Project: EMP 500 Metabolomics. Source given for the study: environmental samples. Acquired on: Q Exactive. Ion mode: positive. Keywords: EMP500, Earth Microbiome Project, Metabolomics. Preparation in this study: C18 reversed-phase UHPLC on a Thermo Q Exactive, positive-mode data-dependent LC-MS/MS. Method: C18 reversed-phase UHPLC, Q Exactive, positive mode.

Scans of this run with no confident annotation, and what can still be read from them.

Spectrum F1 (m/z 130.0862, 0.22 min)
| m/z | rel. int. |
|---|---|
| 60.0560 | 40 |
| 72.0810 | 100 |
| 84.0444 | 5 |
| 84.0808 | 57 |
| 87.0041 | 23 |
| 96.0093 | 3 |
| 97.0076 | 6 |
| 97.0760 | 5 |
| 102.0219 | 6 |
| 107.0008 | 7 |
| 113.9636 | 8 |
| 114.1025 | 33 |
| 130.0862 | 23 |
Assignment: Ion C6H12NO2+, likely [M+H]+ of C6H11NO2; structure open. Confidence 0.90.
Peak assignments: m/z 130.0862 C6H12NO2+ (precursor); m/z 84.0808 C5H10N+ loss of CH2O2; m/z 84.0444 C4H6NO+ loss of C2H6O; m/z 72.0810 C4H10N+ loss of C2H2O2

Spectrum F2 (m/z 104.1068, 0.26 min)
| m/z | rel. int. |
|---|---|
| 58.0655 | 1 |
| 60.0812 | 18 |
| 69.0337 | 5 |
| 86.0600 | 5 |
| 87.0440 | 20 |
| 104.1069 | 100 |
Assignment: Ion formula C5H14NO+; adduct and structure open. May be an in-source fragment.

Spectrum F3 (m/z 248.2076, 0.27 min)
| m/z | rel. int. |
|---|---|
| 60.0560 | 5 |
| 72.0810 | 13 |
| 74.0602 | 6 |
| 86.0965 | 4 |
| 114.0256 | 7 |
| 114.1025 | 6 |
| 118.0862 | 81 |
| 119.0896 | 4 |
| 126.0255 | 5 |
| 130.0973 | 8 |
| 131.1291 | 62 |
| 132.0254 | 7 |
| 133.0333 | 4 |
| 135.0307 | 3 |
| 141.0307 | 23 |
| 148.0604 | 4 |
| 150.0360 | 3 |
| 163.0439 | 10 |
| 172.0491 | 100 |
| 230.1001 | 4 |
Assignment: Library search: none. No formula scored well. Small ions: 131.1291 C5H15N4+, 130.0973 C5H12N3O+.

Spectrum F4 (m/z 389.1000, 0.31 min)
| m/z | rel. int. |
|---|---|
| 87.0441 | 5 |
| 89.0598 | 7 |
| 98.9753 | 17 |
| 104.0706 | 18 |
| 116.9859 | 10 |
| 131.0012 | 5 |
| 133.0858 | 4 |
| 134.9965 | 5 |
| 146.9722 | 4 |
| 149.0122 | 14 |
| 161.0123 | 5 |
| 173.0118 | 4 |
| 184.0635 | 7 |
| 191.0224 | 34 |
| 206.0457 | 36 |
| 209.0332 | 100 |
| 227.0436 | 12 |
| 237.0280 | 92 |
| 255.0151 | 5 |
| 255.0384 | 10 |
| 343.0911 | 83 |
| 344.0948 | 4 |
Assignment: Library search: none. No formula scored well. Small ions: 104.0706 C4H10NO2+, 89.0598 C4H9O2+.

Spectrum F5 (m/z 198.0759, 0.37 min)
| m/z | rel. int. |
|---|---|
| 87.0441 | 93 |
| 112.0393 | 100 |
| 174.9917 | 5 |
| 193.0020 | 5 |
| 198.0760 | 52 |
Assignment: Ion C9H12NO4+, likely [M+H]+ of C9H11NO4; structure open. Confidence 0.84.
Peak assignments: m/z 198.0760 C9H12NO4+ (precursor); m/z 112.0393 C5H6NO2+ loss of C4H6O2; m/z 87.0441 C4H7O2+

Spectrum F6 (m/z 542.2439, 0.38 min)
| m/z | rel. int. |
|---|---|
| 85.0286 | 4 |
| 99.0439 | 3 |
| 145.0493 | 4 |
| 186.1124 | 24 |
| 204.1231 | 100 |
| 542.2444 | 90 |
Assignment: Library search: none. Tentative formulas, best first: C26H40NO9S+ 0.16.

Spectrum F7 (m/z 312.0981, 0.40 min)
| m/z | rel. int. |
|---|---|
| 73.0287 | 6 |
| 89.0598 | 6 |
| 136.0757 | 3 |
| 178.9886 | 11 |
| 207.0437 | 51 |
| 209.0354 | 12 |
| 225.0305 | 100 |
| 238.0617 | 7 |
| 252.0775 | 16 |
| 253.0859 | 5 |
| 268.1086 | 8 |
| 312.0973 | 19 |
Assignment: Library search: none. No formula scored well. Neutral losses: C2H4O2 to 252.0775. Small ions: 89.0598 C4H9O2+, 73.0287 C3H5O2+.

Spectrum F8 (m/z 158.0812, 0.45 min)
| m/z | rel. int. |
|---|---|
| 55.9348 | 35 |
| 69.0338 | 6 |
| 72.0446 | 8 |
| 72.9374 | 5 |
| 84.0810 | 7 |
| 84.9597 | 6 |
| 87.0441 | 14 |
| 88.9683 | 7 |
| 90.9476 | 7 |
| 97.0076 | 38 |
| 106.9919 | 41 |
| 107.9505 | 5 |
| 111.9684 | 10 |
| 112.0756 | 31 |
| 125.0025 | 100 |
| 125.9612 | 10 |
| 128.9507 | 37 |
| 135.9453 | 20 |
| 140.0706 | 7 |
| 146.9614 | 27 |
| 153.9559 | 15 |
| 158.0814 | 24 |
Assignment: Ion formula probably C7H12NO3+. Some main peaks are unassigned, so the spectrum may be mixed.

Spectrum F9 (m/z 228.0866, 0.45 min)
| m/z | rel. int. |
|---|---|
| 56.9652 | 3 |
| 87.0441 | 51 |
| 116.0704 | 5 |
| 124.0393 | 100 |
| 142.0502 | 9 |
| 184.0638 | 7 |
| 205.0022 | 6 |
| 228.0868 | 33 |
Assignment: Ion formula probably C9H11N5NaO+. This ion alone may not settle the call.

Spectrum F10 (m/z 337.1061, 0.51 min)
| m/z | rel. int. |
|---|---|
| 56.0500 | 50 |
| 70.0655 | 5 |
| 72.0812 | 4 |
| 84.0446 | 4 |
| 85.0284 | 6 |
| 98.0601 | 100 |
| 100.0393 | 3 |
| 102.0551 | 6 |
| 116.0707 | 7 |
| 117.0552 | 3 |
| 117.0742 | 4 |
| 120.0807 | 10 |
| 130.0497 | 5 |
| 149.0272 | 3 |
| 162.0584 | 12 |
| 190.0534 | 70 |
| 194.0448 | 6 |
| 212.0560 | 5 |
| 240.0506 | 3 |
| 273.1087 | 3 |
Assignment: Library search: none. Tentative formulas, best first: C12H21N2O7S+ 0.48. Small ions: 130.0497 C5H8NO3+, 120.0807 C8H10N+, 116.0707 C5H10NO2+, 102.0551 C4H8NO2+, 98.0601 C5H8NO+, 85.0284 C4H5O2+, 70.0655 C4H8N+, 56.0500 C3H6N+.

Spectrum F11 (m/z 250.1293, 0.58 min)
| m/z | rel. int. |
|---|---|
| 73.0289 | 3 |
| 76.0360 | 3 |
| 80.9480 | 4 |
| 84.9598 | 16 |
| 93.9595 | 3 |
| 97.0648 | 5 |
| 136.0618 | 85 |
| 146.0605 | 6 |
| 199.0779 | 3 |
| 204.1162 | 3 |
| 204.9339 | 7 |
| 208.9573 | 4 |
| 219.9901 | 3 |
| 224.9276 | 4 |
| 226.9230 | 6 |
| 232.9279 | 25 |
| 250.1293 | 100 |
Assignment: Ion formula C11H16N5O2+; adduct and structure open. This scan alone may not settle the call. Confidence 0.91.
Peak assignments: m/z 250.1293 C11H16N5O2+ (precursor); m/z 146.0605 C9H8NO+; m/z 136.0618 C5H6N5+; m/z 97.0648 C6H9O+

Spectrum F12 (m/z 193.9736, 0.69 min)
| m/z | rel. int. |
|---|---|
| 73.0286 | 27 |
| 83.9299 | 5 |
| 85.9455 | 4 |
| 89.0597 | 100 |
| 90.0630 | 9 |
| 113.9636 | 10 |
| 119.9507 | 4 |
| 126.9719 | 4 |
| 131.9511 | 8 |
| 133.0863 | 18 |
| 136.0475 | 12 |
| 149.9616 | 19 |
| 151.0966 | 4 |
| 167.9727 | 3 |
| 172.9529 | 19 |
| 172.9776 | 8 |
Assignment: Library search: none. No formula scored well.

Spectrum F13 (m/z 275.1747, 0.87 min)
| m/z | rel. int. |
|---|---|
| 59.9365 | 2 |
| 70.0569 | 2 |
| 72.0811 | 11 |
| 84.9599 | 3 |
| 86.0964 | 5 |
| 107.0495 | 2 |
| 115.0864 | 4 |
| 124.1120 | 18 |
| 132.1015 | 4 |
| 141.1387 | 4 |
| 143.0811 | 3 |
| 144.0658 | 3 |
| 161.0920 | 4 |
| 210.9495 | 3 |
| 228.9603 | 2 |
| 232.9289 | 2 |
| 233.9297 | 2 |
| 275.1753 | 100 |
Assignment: Ion C16H23N2O2+, likely [M+H]+ of C16H22N2O2; structure open. Confidence 0.70.
Peak assignments: m/z 275.1753 C16H23N2O2+ (precursor); m/z 143.0811 C6H11N2O2+; m/z 141.1387 C8H17N2+; m/z 132.1015 C6H14NO2+; m/z 124.1120 C8H14N+; m/z 115.0864 C5H11N2O+; m/z 107.0495 C7H7O+; m/z 86.0964 C5H12N+; m/z 72.0811 C4H10N+

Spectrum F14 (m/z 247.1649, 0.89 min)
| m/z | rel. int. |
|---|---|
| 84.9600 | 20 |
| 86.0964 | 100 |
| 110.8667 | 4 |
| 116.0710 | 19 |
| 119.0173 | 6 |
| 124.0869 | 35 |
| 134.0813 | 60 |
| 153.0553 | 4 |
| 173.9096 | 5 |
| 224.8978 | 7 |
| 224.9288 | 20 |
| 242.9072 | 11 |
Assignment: Ion C11H23N2O4+, likely [M+H]+ of C11H22N2O4; structure open. Class: Carboxylic acids and derivatives. This scan alone may not settle the call. Confidence 0.93.
Peak assignments: m/z 134.0813 C5H12NO3+; m/z 116.0710 C5H10NO2+; m/z 86.0964 C5H12N+

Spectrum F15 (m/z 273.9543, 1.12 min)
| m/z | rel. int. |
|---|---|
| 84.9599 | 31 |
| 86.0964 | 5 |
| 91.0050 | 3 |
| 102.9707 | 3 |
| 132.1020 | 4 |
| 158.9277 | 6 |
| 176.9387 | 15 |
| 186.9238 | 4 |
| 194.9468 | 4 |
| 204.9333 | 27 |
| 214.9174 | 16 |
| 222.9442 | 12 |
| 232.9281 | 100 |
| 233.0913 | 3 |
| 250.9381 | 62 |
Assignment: Reads as inorganic or metal-containing ion. Confidence 0.80.

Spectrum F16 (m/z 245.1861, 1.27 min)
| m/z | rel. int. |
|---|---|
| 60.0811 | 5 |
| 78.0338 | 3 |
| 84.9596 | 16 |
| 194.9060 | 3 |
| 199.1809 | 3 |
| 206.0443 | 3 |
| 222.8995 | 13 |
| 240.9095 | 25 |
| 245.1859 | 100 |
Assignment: Ion formula C12H25N2O3+; adduct and structure open. This scan alone may not settle the call.

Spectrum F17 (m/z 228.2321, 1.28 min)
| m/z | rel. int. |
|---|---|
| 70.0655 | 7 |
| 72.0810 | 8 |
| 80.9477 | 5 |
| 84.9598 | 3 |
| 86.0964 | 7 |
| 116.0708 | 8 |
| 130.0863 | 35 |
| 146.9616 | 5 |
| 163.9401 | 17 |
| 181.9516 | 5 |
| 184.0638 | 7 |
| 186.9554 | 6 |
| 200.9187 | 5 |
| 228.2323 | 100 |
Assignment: Ion formula probably C14H30NO+. This scan alone may not settle the call.

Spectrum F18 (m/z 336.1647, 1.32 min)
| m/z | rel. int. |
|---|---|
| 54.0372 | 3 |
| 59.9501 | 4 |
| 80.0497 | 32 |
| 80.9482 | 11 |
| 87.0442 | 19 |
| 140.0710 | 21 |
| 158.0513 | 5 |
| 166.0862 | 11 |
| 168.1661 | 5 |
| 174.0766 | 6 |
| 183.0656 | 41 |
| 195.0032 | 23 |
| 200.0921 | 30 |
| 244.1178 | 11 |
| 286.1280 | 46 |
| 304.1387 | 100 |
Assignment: Ion C14H26NO8+, likely [M+H]+ of C14H25NO8; structure open. Class: Organooxygen compounds. Confidence 0.78.
Peak assignments: m/z 304.1387 C13H22NO7+ loss of CH4O; m/z 286.1280 C13H20NO6+ loss of CH6O2; m/z 244.1178 C11H18NO5+ loss of C3H8O3; m/z 200.0921 C9H14NO4+; m/z 183.0656 C9H11O4+; m/z 174.0766 C7H12NO4+; m/z 166.0862 C9H12NO2+; m/z 140.0710 C7H10NO2+; m/z 87.0442 C4H7O2+; m/z 80.0497 C5H6N+
Possible structures (probability): Acarviosin, COC1OC(C)C(NC2C=C(CO)C(O)C(O)C2O)C(O)C1O as [M+H]+ 0.44; COC1OC(CCC2NC(CO)C(O)C(O)C2O)C(O)C(O)C1O as [M+H-H2O]+ 0.08; COC1OC(C)C(O)C(NC2C=C(CO)C(O)C(O)C2O)C1O as [M+H]+ 0.06; none of these 0.42

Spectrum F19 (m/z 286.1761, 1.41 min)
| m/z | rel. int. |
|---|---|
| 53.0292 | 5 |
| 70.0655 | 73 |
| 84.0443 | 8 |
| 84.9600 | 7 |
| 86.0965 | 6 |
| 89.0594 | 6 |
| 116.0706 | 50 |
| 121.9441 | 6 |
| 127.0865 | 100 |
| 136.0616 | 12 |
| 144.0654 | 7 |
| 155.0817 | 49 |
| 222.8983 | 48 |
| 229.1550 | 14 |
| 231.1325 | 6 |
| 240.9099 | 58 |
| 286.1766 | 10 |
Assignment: Ion C13H24N3O4+, likely [M+H]+ of C13H23N3O4; structure open. Confidence 0.90.
Peak assignments: m/z 286.1766 C13H24N3O4+ (precursor); m/z 229.1550 C11H21N2O3+ loss of C2H3NO; m/z 155.0817 C7H11N2O2+; m/z 144.0654 C6H10NO3+; m/z 127.0865 C6H11N2O+; m/z 116.0706 C5H10NO2+; m/z 89.0594 C4H9O2+; m/z 86.0965 C5H12N+; m/z 84.0443 C4H6NO+; m/z 70.0655 C4H8N+
Possible structures for C13H23N3O4 [M+H]+ (probability): Gly-Pro-Ile, CCC(C)C(NC(=O)C1CCCN1C(=O)CN)C(=O)O 0.14; Gly-Pro-Leu, CC(C)CC(NC(=O)C1CCCN1C(=O)CN)C(=O)O 0.10; none of these 0.76

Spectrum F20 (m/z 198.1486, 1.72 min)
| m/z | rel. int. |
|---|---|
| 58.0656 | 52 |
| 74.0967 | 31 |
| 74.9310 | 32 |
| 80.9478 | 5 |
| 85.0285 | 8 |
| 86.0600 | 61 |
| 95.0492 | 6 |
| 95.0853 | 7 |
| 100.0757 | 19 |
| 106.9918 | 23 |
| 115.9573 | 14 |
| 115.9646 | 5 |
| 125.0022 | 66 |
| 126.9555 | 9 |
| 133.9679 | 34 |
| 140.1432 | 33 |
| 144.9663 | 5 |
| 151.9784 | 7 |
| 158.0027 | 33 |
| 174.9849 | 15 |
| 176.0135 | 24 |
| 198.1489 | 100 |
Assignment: Ion C11H20NO2+, likely [M+H]+ of C11H19NO2; structure open.

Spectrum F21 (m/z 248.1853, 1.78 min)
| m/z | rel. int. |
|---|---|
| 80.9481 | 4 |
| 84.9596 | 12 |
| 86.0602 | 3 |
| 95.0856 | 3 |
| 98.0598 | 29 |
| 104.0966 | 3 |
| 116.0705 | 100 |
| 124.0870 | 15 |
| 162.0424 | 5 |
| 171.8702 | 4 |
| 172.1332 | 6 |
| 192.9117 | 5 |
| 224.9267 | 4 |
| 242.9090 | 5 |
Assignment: Ion C12H26NO4+, likely [M+H]+ of C12H25NO4; structure open. Confidence 0.88.
Peak assignments: m/z 172.1332 C9H18NO2+ loss of C3H8O2; m/z 116.0705 C5H10NO2+; m/z 98.0598 C5H8NO+

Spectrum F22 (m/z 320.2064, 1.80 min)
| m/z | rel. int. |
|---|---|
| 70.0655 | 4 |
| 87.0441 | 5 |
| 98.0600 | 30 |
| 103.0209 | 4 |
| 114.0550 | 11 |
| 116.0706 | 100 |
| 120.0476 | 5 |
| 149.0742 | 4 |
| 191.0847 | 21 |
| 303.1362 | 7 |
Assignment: Ion formula probably C15H30NO6+. This ion alone may not settle the call. Confidence 0.85.
Peak assignments: m/z 116.0706 C5H10NO2+; m/z 114.0550 C5H8NO2+; m/z 98.0600 C5H8NO+; m/z 87.0441 C4H7O2+; m/z 70.0655 C4H8N+
